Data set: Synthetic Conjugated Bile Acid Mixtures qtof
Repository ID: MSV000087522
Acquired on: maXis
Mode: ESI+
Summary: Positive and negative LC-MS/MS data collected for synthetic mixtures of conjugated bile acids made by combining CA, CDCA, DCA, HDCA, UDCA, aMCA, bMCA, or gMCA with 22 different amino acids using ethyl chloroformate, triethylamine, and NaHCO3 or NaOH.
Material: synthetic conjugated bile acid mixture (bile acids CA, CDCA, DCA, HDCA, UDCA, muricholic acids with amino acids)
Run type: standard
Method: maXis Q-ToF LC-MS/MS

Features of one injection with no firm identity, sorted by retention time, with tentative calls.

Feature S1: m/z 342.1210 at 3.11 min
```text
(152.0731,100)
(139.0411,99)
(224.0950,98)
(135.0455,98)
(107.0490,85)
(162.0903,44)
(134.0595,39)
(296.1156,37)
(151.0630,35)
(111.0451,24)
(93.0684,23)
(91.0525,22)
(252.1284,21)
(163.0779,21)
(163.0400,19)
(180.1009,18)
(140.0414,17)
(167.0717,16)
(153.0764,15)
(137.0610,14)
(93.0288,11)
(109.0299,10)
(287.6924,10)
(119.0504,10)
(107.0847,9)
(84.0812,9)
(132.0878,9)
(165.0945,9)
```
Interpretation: Neutral losses: CH2O2 to 296.1156, C8H13NO5 to 139.0411. Fragments with one fitting formula: 84.0812 C5H10N+.

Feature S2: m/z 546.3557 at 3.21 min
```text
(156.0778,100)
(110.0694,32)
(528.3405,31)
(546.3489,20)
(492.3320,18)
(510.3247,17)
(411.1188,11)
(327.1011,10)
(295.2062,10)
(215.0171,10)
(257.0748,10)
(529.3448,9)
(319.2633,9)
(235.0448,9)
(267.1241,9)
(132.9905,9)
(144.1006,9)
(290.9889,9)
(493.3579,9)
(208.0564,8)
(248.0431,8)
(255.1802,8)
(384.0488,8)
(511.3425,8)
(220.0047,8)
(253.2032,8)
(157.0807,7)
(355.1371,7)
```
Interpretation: Tentative composition C30H48N3O6+.
Peaks:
m/z 156.0778 C6H10N3O2+
m/z 208.0564 C5H10N3O6+
m/z 257.0748 C17H9N2O+
m/z 267.1241 C14H19O5+
m/z 492.3320 C28H46NO6+

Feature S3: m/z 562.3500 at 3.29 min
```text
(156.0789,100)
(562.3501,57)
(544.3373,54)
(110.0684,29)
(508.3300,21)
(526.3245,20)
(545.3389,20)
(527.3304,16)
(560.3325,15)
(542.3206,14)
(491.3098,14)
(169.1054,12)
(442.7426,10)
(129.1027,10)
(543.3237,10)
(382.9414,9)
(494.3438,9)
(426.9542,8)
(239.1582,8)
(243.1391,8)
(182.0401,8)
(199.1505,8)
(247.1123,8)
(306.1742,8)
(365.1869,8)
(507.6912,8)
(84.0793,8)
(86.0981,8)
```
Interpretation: Ion formula C30H48N3O7+; adduct and structure open.

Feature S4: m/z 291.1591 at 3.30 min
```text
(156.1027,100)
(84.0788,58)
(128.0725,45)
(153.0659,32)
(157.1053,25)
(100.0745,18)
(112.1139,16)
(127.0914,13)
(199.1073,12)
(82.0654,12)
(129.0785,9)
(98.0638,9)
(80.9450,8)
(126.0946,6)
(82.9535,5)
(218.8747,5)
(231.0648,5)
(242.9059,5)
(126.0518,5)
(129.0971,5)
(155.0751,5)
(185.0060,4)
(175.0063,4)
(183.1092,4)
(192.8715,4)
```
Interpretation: Fragments with one fitting formula: 128.0725 C6H10NO2+, 112.1139 C7H14N+.

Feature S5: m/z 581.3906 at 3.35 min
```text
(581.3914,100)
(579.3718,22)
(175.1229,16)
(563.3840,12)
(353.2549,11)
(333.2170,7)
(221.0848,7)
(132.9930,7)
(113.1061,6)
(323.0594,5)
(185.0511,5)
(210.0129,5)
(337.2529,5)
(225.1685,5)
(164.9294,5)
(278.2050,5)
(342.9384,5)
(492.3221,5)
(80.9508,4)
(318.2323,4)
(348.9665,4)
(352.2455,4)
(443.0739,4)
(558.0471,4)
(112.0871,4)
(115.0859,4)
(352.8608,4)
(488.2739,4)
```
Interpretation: Neutral losses: H2O to 563.3840.

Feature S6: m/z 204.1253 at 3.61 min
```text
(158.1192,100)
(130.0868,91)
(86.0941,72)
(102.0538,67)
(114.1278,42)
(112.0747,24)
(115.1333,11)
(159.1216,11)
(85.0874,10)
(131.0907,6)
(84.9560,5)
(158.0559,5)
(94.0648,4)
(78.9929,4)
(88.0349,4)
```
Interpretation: Tentative composition C9H18NO4+. The call may need more than this one scan.
Peaks:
m/z 94.0648 C6H8N+
m/z 114.1278 C7H16N+
m/z 130.0868 C6H12NO2+
m/z 158.1192 C8H16NO2+

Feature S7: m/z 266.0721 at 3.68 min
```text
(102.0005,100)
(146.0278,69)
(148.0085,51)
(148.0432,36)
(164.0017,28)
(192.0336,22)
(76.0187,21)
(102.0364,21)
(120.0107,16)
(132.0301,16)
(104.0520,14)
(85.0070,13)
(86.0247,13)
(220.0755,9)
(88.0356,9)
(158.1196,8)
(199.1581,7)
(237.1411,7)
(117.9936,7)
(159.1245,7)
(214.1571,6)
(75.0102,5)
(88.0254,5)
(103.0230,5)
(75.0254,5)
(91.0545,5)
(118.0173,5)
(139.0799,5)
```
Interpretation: Fragments with one fitting formula: 158.1196 C8H16NO2+, 86.0247 C3H4NO2+.

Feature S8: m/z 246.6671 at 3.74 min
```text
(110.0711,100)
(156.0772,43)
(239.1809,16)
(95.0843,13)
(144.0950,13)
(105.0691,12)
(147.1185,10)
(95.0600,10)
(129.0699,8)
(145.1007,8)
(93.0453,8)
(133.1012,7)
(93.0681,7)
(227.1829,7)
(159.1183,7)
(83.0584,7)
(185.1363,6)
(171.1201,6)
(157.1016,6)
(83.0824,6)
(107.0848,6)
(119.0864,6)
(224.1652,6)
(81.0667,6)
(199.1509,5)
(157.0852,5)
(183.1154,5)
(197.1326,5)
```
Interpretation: No confident match or formula.

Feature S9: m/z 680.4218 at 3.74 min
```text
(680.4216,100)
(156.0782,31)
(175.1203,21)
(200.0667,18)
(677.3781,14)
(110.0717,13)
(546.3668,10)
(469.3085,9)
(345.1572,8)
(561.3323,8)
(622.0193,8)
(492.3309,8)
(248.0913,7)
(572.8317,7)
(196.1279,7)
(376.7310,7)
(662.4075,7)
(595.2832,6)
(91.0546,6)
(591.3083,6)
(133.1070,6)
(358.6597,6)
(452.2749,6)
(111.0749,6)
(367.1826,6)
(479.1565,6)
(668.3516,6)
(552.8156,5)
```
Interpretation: Tentative composition C32H59N5NaO9+. A better scan would help confirm this.
Peaks:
m/z 91.0546 C7H7+
m/z 110.0717 C5H8N3+
m/z 175.1203 C6H15N4O2+
m/z 680.4216 precursor

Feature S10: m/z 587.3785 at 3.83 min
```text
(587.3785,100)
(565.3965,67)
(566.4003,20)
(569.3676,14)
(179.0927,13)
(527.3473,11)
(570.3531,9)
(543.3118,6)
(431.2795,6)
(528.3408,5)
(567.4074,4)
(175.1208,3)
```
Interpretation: C30H52N4NaO6+; most likely C30H52N4O6 as [M+Na]+. No structure assigned.

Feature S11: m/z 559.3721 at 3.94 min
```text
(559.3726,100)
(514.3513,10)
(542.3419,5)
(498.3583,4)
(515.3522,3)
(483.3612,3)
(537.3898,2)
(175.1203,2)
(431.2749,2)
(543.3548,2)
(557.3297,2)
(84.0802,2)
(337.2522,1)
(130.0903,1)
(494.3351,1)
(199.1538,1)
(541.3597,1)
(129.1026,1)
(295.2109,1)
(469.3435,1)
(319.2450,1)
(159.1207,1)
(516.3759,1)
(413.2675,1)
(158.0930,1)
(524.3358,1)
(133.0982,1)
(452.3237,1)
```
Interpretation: Likely Lys-CA, CC(CCC(=O)NC(CCCCN)C(=O)O)C1CCC2C3C(O)CC4CC(O)CCC4(C)C3CC(O)C12C or a close isomer (C30H52N2O6, [M+Na]+). Likely class: Steroids and steroid derivatives.
Possible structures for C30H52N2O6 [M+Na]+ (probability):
Lys-CA, CC(CCC(=O)NC(CCCCN)C(=O)O)C1CCC2C3C(O)CC4CC(O)CCC4(C)C3CC(O)C12C 0.31
CC(CCC(=O)NC(CCCCN)C(=O)O)C1C(O)CC2C3C(O)CC4CC(O)CCC4(C)C3CCC21C (in silico) 0.04
not listed 0.65
Peaks:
m/z 84.0802 C5H10N+
m/z 129.1026 C6H13N2O+
m/z 133.0982 C5H13N2O2+
m/z 498.3583 C29H49NNaO4+
m/z 514.3513 C29H49NNaO5+
m/z 559.3726 precursor

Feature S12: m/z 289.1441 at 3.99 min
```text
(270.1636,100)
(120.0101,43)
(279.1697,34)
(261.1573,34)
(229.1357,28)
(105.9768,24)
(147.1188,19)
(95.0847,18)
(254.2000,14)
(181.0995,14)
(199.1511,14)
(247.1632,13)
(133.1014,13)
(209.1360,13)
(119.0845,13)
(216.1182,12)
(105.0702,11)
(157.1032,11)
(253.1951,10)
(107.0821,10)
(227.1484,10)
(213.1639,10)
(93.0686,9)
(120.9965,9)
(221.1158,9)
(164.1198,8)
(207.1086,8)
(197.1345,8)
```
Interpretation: Tentative composition C17H21O4+. Much of the strong signal is not assigned to this ion.

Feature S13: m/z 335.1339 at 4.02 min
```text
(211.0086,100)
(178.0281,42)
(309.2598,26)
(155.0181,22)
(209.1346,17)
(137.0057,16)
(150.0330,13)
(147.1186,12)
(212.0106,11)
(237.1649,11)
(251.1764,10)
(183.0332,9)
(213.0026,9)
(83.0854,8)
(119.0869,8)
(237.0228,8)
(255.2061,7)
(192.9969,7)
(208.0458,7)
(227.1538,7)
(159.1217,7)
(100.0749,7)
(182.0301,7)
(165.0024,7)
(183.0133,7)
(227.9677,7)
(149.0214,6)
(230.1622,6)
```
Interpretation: Fragments with one fitting formula: 147.1186 C11H15+, 119.0869 C9H11+, 83.0854 C6H11+.

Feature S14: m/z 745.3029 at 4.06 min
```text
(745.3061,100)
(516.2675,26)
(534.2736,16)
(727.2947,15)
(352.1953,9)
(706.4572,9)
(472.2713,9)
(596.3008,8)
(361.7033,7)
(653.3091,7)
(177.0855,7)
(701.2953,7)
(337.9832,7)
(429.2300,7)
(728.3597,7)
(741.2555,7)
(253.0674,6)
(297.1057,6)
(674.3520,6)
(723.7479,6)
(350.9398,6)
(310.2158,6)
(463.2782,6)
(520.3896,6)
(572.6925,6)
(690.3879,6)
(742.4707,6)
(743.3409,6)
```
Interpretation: Neutral losses: H2O to 727.2947.

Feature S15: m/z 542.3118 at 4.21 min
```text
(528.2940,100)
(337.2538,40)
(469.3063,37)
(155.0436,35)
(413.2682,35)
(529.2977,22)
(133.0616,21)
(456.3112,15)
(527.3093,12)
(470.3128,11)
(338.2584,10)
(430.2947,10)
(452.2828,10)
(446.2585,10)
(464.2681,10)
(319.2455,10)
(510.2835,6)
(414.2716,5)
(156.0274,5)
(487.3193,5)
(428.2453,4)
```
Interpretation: Neutral losses: C3H2O3 to 456.3112, C5H7NO3 to 413.2682.

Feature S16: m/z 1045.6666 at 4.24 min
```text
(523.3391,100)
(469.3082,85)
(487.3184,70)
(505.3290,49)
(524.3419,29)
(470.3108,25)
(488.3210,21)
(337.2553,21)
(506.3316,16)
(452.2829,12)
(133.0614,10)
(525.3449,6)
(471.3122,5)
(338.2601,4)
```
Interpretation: Ion formula C56H93N4O14+; adduct and structure open. Likely class: Steroids and steroid derivatives.
Peaks:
m/z 133.0614 C4H9N2O3+
m/z 337.2553 C24H33O+

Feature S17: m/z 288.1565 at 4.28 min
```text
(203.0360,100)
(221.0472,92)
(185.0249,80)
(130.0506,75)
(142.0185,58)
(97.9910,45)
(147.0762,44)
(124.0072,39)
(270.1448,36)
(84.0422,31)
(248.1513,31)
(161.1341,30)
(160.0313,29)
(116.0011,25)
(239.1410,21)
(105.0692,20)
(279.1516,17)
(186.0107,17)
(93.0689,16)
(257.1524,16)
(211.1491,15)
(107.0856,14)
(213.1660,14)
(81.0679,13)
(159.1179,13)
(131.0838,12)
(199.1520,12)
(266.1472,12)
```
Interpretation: Fragments with one fitting formula: 161.1341 C12H17+, 159.1179 C12H15+, 147.0762 C5H11N2O3+.

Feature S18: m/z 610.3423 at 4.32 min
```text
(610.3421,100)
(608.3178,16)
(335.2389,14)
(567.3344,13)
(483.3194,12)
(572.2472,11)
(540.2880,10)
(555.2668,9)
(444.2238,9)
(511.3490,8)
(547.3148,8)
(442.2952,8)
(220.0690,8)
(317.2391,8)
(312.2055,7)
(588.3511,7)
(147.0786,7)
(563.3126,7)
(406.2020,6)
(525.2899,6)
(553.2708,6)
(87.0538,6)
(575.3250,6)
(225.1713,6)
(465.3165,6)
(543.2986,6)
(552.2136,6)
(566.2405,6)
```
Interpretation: Tentative composition C33H49NNaO8+. A better scan would help confirm this.
Peaks:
m/z 147.0786 C8H12NaO+
m/z 312.2055 C13H30NO7+
m/z 406.2020 C23H29NNaO4+
m/z 511.3490 C32H47O5+
m/z 567.3344 C32H48NaO7+
m/z 610.3421 precursor

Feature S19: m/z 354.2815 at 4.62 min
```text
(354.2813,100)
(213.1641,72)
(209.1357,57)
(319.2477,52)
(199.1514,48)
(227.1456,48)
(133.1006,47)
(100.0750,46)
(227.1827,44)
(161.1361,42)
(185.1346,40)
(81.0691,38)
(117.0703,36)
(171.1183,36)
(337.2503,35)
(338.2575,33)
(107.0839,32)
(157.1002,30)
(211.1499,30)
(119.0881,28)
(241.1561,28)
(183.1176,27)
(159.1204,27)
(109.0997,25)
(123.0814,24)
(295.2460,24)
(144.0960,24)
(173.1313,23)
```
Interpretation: Neutral losses: H2O + NH3 to 319.2477. Fragments with one fitting formula: 171.1183 C13H15+.
